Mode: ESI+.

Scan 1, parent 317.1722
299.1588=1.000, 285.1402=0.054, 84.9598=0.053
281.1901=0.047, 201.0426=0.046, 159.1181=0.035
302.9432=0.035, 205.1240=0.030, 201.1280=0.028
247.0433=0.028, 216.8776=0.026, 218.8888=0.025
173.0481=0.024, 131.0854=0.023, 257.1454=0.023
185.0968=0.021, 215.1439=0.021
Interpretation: Best ion formula, uncertain: C17H26NaO4+. A better scan would help confirm this. The spectrum may be mixed. It comes off at 757 s. Energy setting: 32.

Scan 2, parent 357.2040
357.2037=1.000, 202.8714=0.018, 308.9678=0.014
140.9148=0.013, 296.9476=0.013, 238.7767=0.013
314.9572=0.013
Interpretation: Best ion formula, uncertain: C20H30NaO4+. A better scan would help confirm this. The spectrum may be mixed. It comes off at 760 s. Energy setting: 32.

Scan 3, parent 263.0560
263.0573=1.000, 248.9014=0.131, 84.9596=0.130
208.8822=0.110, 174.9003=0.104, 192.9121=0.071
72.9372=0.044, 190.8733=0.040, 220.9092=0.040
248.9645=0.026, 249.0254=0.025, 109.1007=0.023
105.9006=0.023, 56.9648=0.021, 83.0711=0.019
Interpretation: Reads as inorganic or metal-containing ion. Confidence 0.80. It comes off at 760 s. Energy setting: 32.

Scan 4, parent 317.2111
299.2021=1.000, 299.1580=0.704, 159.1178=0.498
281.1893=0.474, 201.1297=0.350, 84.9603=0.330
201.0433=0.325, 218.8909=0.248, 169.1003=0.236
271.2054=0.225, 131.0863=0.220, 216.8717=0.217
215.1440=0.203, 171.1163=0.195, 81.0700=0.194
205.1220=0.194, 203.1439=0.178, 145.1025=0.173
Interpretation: Mass differences fit 2 H2O to 281.1893. Fragments with one fitting formula: 171.1163 C13H15+, 81.0700 C6H9+. Formula: undetermined. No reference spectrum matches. The spectrum may be mixed. It comes off at 761 s. Energy setting: 32.

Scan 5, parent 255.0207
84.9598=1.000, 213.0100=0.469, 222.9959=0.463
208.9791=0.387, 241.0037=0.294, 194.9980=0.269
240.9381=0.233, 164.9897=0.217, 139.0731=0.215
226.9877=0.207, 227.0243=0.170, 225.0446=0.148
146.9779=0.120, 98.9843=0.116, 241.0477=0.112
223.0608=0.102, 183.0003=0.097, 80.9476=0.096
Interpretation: Reads as calcium adduct ion (CaC6H15O6S+). Confidence 0.57. The spectrum may be mixed. It comes off at 759 s. Energy setting: 32.

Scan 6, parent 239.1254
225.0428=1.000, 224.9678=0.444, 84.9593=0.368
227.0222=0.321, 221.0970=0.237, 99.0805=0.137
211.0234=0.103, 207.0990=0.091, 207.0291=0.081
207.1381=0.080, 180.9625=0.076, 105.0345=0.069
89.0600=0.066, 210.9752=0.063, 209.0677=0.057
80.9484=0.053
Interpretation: Reads as metal adduct ion. Confidence 0.93. The spectrum may be mixed. It comes off at 756 s. Energy setting: 32.

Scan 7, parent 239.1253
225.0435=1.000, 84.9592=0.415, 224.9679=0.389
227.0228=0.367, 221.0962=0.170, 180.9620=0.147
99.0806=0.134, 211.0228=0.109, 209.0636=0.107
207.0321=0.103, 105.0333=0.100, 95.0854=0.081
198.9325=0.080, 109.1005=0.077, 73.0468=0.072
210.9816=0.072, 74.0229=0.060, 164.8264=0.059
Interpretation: Reads as siloxane background ion. Confidence 0.95. The spectrum may be mixed. It comes off at 761 s. Energy setting: 32.

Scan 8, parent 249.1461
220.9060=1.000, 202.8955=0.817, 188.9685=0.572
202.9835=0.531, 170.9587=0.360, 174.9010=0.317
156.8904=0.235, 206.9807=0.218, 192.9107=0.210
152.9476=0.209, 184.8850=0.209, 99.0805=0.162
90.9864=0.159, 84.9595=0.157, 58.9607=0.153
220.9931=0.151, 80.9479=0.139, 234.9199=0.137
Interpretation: Ion formula C13H22NaO3+; adduct and structure open. This ion alone may not settle the call. The spectrum may be mixed. It comes off at 761 s. Energy setting: 32.

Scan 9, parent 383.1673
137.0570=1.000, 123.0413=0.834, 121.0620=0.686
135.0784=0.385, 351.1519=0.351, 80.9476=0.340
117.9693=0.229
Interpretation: Ranked ion formulas (unconfirmed): C17H28NaO8+ (score 0.18, explains 67%). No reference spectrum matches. It comes off at 758 s. Energy setting: 32.

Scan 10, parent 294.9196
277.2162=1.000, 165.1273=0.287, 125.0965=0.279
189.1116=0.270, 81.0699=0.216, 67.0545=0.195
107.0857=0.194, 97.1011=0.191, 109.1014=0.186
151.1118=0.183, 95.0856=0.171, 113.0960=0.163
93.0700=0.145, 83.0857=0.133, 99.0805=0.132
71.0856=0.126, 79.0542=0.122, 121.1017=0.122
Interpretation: Reads as inorganic or metal-containing ion. A better scan would help confirm this. Confidence 0.78. The spectrum may be mixed. It comes off at 759 s. Energy setting: 32.

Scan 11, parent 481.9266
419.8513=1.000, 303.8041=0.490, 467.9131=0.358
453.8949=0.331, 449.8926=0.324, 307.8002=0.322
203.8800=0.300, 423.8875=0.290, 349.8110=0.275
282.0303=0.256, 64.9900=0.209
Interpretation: Reads as inorganic or metal-containing ion. Confidence 0.65. It comes off at 758 s. Energy setting: 32.

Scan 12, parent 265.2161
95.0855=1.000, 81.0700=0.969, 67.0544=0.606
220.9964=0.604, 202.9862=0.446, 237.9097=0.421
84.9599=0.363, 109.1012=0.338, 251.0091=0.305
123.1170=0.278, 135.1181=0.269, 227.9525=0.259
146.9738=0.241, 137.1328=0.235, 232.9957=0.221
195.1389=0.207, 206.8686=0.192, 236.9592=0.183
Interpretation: Ion formula C17H29O2+; adduct and structure open. A better scan would help confirm this. The spectrum may be mixed. It comes off at 757 s. Energy setting: 32.

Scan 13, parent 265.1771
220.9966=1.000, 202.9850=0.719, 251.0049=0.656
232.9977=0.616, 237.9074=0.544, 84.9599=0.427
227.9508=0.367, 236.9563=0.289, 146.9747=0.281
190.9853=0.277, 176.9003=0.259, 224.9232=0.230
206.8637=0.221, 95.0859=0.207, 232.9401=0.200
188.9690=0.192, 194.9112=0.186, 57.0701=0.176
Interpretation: Fragments with one fitting formula: 95.0859 C7H11+, 57.0701 C4H9+. Formula: undetermined. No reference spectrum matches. The spectrum may be mixed. It comes off at 760 s. Energy setting: 32.

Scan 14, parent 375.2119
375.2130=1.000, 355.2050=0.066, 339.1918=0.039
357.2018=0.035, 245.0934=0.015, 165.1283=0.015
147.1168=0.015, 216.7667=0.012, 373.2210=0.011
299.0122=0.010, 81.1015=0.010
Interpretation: Mass differences fit H2O to 357.2018, HF to 355.2050, 2 H2O to 339.1918. Fragments with one fitting formula: 147.1168 C11H15+. Formula: undetermined. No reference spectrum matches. It comes off at 761 s. Energy setting: 32.

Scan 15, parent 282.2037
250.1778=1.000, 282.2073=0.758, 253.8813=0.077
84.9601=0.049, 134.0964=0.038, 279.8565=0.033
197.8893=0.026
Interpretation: Mass differences fit CH4O to 250.1778. Formula: undetermined. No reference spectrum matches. It comes off at 761 s. Energy setting: 32.

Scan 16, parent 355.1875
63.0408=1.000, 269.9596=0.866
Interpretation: Best ion formula, uncertain: C20H28NaO4+. A better scan would help confirm this. It comes off at 760 s. Energy setting: 32.

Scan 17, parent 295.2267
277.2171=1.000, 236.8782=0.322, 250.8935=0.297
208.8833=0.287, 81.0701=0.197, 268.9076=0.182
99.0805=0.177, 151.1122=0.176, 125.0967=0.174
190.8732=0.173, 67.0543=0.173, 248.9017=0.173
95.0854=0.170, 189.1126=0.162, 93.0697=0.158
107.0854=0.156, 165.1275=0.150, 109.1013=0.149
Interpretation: Mass differences fit H2O to 277.2171. Fragments with one fitting formula: 165.1275 C11H17O+, 151.1122 C10H15O+, 125.0967 C8H13O+, 109.1013 C8H13+, 107.0854 C8H11+, 99.0805 C6H11O+, 95.0854 C7H11+, 93.0697 C7H9+, 81.0701 C6H9+, 67.0543 C5H7+. Formula: undetermined. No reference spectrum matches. The spectrum may be mixed. It comes off at 758 s. Energy setting: 32.

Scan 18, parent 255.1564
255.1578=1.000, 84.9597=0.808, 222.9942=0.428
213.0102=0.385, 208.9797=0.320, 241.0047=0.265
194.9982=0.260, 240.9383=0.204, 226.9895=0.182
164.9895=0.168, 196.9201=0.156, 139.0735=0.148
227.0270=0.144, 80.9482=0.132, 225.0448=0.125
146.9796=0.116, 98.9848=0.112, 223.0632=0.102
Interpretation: Best ion formula, uncertain: C12H24NaO4+. The call may need more than this one scan. Much of the strong signal is not assigned to this ion. It comes off at 760 s. Energy setting: 32.

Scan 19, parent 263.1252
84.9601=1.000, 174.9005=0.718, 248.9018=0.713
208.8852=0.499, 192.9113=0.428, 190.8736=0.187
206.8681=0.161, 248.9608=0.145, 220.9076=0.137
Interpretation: Reads as inorganic or metal-containing ion. Confidence 0.80. The spectrum may be mixed. It comes off at 758 s. Energy setting: 32.

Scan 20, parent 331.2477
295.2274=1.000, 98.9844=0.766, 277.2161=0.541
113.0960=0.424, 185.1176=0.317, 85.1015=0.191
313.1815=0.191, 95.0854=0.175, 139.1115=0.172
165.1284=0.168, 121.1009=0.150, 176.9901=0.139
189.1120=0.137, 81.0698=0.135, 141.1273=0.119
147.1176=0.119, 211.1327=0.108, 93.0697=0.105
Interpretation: Ion C18H35O5+, likely [M+H]+ of C18H34O5; structure open. Confidence 0.88. The spectrum may be mixed. It comes off at 759 s. Energy setting: 32.
Peaks: 81.0698 = C6H9+ | 85.1015 = C6H13+ | 93.0697 = C7H9+ | 95.0854 = C7H11+ | 113.0960 = C7H13O+ | 121.1009 = C9H13+ | 139.1115 = C9H15O+ | 141.1273 = C9H17O+ | 147.1176 = C11H15+ | 165.1284 = C11H17O+ | 185.1176 = C10H17O3+ | 189.1120 = C9H17O4+ | 277.2161 = C18H29O2+ loss of 3 H2O | 295.2274 = C18H31O3+ loss of 2 H2O

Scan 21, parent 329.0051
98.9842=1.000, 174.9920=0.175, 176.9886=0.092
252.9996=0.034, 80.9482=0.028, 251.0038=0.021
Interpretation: Best ion formula, uncertain: C9H19Cl3O4P+. What was isolated is the M+2 isotope of that ion. Confidence 0.78. It comes off at 757 s. Energy setting: 32.

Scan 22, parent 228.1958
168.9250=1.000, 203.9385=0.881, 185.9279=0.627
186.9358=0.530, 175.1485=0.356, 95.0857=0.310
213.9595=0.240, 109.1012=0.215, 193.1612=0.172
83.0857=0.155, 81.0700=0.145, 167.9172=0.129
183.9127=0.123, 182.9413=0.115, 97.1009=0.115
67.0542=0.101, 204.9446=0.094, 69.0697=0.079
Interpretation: Best ion formula, uncertain: C13H26NO2+. The call may need more than this one scan. Much of the strong signal is not assigned to this ion. The spectrum may be mixed. It comes off at 759 s. Energy setting: 32.

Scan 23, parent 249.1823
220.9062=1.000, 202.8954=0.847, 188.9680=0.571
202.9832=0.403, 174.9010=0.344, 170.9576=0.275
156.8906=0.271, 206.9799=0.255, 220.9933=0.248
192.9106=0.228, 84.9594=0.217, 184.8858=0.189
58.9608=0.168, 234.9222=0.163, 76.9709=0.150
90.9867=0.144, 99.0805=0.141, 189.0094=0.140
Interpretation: Best ion formula, uncertain: C14H26NaO2+. This ion alone may not settle the call. Much of the strong signal is not assigned to this ion. The spectrum may be mixed. It comes off at 759 s. Energy setting: 32.

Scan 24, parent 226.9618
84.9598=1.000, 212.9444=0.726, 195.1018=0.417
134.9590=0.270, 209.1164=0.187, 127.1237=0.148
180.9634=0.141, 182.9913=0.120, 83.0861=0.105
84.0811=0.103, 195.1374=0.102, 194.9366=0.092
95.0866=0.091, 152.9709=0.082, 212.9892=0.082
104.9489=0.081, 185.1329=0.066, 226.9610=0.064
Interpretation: Formula: undetermined. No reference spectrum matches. The spectrum may be mixed. It comes off at 759 s. Energy setting: 32.

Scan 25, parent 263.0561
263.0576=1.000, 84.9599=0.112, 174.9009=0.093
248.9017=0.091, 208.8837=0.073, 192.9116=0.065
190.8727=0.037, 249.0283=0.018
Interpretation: Reads as inorganic or metal-containing ion. Confidence 0.80. It comes off at 757 s. Energy setting: 32.

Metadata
Sample origin: Homo sapiens
Instrument: Thermo Q Exactive HF-X Orbitrap
Study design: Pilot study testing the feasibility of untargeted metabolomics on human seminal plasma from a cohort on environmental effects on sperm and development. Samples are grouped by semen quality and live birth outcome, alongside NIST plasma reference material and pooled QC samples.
Run details: birth outcome: Not-live birth; material: seminal plasma; clinical group: normal semen quality; chromatography: Reversed phase; Acquity UPLC HSS T3 C18 (100 x 2.1mm, 1.8um); seminal quality: NSQ
Data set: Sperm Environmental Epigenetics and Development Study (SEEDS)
